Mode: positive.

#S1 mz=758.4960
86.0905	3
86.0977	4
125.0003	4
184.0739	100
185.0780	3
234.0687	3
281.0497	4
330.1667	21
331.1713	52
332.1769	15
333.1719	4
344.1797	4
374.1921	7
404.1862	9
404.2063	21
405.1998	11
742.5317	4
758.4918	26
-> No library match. Formula candidates: C38H74NNaO10P+ 0.51. If right, neutral C38H74NO10P, [M+Na]+. Assuming C38H74NNaO10P+: assigned ions: 333.1719 C19H25O5+, 331.1713 C23H23O2+. Retention 5.9 min.

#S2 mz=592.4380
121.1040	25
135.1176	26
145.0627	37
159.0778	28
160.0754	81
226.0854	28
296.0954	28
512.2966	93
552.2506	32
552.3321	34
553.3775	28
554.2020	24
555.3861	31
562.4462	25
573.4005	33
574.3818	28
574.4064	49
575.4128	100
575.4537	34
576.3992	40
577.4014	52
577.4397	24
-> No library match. Formula: undetermined. Losses from the precursor: NH3 to 575.4128. Small ions: 135.1176 C10H15+. Retention 5.9 min.

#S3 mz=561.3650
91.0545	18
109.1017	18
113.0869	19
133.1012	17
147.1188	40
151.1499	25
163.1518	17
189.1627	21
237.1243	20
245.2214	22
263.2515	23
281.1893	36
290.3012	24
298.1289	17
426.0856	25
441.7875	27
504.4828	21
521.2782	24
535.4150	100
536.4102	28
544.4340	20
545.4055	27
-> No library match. Formula: undetermined. Small ions: 133.1012 C10H13+, 109.1017 C8H13+, 91.0545 C7H7+. Commonly read as 91.0545 (benzyl or tropylium), though other structures fit. Retention 6.2 min.

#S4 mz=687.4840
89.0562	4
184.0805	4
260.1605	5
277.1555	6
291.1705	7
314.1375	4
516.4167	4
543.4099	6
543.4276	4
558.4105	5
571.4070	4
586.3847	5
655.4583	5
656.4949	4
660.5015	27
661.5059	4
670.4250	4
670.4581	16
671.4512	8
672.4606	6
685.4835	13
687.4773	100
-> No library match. Formula: undetermined. Losses from the precursor: NH3 to 670.4581, CH4O to 655.4583. Retention 6.1 min.

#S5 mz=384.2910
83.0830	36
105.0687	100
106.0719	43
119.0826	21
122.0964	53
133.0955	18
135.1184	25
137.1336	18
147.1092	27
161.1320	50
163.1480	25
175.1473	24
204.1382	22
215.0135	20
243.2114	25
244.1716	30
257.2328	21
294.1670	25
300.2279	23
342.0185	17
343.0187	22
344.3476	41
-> Ion formula probably C25H38NO2+. Retention 6.4 min.

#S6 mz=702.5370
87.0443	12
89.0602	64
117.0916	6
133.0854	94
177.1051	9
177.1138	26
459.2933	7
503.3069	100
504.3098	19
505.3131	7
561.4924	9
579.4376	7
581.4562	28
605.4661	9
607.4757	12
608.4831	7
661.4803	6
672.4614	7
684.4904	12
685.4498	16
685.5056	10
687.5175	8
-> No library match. Formula: undetermined. Small ions: 117.0916 C6H13O2+, 89.0602 C4H9O2+, 87.0443 C4H7O2+. Commonly read as 89.0602 (polyethylene glycol unit), though other structures fit. Retention 5.9 min.

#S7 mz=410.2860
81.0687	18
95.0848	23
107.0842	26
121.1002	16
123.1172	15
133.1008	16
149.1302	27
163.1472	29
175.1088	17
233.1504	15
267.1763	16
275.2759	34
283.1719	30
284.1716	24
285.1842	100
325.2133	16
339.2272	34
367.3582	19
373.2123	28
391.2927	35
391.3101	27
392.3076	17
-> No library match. Formula: undetermined. Small ions: 133.1008 C10H13+, 123.1172 C9H15+. Retention 6.1 min.

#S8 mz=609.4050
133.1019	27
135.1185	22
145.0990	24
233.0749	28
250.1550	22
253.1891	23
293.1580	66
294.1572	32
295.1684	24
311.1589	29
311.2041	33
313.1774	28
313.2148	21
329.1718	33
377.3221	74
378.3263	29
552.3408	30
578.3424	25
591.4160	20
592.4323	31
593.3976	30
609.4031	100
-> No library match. Formula: undetermined. Small ions: 133.1019 C10H13+. Retention 6.3 min.

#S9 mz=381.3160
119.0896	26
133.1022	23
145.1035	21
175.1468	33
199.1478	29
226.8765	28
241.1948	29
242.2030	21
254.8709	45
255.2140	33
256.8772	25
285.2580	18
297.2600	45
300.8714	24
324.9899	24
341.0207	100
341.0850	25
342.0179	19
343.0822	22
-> Reads as siloxane background ion. A better scan would help confirm this. Retention 6.0 min.

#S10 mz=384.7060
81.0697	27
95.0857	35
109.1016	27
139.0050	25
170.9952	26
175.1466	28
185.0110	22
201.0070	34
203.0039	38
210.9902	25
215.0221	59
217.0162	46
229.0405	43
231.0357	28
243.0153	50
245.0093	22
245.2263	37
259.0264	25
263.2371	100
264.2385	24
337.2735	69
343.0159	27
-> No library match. Formula: undetermined. Small ions: 109.1016 C8H13+, 95.0857 C7H11+, 81.0697 C6H9+. Retention 5.9 min.

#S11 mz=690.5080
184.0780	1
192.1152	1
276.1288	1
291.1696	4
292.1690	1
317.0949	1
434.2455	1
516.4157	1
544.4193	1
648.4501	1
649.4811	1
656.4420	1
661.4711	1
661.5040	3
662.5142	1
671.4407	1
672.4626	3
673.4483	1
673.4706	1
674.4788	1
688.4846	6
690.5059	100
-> Ion formula probably C37H73NO8P+. Retention 6.3 min.

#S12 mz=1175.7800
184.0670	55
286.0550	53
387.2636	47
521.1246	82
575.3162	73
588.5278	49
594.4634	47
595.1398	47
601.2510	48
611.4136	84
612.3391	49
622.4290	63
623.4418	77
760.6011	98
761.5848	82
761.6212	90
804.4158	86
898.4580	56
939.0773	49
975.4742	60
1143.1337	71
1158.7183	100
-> Ion formula probably C58H103N12O13+. Retention 6.1 min.

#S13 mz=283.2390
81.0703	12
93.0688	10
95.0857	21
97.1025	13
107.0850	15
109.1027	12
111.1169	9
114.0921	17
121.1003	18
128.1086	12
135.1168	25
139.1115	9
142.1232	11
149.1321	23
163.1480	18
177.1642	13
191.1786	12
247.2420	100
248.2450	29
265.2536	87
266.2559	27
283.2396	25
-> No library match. Formula: undetermined. Small ions: 163.1480 C12H19+, 149.1321 C11H17+, 142.1232 C8H16NO+, 135.1168 C10H15+, 114.0921 C6H12NO+, 111.1169 C8H15+, 95.0857 C7H11+, 81.0703 C6H9+. Retention 6.1 min.

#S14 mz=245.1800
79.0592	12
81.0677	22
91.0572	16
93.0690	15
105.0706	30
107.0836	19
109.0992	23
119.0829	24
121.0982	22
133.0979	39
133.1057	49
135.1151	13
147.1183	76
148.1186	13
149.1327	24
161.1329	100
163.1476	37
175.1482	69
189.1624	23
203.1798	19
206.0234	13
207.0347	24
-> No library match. Formula: undetermined. Retention 5.8 min.

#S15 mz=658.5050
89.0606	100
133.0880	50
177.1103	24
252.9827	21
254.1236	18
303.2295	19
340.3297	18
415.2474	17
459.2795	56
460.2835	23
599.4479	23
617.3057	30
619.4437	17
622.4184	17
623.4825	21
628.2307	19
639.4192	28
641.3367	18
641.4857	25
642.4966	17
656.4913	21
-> Ion formula probably C40H68NO6+. Retention 6.0 min.

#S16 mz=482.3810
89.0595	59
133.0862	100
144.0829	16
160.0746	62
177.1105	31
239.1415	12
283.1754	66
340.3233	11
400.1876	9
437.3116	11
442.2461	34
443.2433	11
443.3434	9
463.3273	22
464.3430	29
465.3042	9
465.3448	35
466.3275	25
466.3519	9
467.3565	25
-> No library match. Formula: undetermined. Small ions: 133.0862 C6H13O3+, 89.0595 C4H9O2+. Commonly read as 133.0862 (polyethylene glycol unit), 89.0595 (polyethylene glycol unit), though other structures fit. Retention 6.0 min.

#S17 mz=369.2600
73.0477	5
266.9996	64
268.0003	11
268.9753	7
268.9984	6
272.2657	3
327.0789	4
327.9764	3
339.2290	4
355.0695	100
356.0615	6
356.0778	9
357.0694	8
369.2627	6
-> Reads as siloxane background ion. Retention 6.3 min.

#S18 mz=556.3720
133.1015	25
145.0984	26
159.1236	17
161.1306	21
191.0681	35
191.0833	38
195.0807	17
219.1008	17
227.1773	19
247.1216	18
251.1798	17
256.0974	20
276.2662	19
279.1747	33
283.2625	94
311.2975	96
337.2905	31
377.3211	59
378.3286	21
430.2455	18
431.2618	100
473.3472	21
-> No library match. Formula: undetermined. Small ions: 133.1015 C10H13+. Retention 6.3 min.

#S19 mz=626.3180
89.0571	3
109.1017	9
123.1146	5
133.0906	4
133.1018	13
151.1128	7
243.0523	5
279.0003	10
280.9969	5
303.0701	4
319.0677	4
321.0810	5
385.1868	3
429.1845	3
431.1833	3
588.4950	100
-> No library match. Formula: undetermined. Small ions: 151.1128 C10H15O+, 133.1018 C10H13+, 109.1017 C8H13+. Retention 6.2 min.

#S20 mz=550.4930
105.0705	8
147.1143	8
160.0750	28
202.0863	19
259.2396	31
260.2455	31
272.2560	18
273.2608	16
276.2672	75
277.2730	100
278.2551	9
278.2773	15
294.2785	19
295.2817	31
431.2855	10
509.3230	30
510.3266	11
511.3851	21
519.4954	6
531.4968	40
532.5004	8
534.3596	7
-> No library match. Formula: undetermined. Small ions: 105.0705 C8H9+. Retention 6.1 min.

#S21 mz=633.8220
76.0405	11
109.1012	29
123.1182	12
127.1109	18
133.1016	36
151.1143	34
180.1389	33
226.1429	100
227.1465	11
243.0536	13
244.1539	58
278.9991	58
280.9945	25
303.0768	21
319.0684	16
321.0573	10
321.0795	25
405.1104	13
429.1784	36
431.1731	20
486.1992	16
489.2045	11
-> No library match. Formula: undetermined. Small ions: 133.1016 C10H13+, 109.1012 C8H13+. Retention 6.0 min.

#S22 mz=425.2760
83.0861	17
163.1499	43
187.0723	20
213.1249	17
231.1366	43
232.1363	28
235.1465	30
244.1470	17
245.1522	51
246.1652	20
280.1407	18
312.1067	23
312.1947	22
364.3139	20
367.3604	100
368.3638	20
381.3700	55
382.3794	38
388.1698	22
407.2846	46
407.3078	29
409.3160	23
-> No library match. Formula: undetermined. Small ions: 83.0861 C6H11+. Retention 6.1 min.

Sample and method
Sample origin: Lecanicillium psalliotae
Instrument: Xevo TQ MS
Strain: H35
Medium: coffee
Study: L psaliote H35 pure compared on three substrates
Tags: Hyperparasite fungi
Accession: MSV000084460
